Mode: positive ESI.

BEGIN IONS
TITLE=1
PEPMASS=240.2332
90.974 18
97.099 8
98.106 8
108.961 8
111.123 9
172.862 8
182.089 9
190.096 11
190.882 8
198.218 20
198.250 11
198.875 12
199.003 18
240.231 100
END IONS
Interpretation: Tentative composition C15H30NO+. A better scan would help confirm this. RT 598 s.

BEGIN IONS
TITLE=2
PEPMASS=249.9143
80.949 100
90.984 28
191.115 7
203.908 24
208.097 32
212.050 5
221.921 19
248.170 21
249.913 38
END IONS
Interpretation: Neutral losses: CO to 221.921, CH2O2 to 203.908. RT 594 s.

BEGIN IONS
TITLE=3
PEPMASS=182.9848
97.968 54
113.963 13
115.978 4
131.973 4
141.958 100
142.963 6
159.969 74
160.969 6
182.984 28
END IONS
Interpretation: Reads as inorganic or metal-containing ion. (p = 0.80). RT 600 s.

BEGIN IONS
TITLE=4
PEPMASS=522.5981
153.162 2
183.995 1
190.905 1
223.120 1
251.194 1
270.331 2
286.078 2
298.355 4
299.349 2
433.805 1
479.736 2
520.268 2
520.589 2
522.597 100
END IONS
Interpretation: Tentative composition C36H76N+. A better scan would help confirm this. RT 575 s.

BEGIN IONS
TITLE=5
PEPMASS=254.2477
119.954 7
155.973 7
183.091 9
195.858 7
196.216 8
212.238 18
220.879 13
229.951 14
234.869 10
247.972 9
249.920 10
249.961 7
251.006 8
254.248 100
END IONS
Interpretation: Neutral losses: C2H2O to 212.238. Tentative composition C16H32NO+. A better scan would help confirm this. RT 598 s.

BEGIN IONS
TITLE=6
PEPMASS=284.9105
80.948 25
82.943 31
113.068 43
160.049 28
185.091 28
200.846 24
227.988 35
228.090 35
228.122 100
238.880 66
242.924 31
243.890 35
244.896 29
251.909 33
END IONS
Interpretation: Unassigned. RT 577 s.

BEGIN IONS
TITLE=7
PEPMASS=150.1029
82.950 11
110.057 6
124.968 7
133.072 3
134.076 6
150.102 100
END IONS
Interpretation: Tentative composition C8H12N3+. A better scan would help confirm this. RT 597 s.

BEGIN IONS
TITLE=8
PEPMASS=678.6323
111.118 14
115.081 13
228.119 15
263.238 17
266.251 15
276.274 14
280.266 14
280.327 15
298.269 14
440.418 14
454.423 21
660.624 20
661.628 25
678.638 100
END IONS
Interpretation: Neutral losses: H2O to 660.624. RT 570 s.

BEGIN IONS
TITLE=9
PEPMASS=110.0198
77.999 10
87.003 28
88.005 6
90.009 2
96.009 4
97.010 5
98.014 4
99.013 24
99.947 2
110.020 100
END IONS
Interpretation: Reads as magnesium adduct ion (MgC2H7O2Na+). (p = 0.81). RT 600 s.

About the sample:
Instrument: maXis
Study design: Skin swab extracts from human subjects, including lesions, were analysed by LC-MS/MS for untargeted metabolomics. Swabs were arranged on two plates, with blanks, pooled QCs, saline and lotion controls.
Run type: blank
Data set: skin swabs
